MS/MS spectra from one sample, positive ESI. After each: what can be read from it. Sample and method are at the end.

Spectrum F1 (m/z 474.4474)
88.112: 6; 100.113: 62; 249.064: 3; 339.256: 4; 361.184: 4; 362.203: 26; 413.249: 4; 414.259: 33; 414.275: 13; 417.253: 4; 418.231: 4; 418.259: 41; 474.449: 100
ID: Fragments with one fitting formula: 100.113 C6H14N+, 88.112 C5H14N+. Observed at 4.7 min.

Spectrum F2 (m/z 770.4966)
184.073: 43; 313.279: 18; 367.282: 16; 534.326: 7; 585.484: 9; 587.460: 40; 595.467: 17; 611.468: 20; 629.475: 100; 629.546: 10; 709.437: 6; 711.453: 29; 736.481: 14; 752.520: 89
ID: Best ion formula, uncertain: C41H73NO10P+. This scan alone may not settle the call. Observed at 4.8 min.

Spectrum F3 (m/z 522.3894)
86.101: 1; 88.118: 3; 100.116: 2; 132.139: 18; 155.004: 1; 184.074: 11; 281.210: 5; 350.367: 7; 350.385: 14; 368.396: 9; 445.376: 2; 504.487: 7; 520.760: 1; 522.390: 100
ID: Best ion formula, uncertain: C27H57NO6P+. Observed at 4.8 min.

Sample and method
Species: Mus musculus
Run details: genotype: db/m; material: kidney; enos background: +/+; health: control
Project: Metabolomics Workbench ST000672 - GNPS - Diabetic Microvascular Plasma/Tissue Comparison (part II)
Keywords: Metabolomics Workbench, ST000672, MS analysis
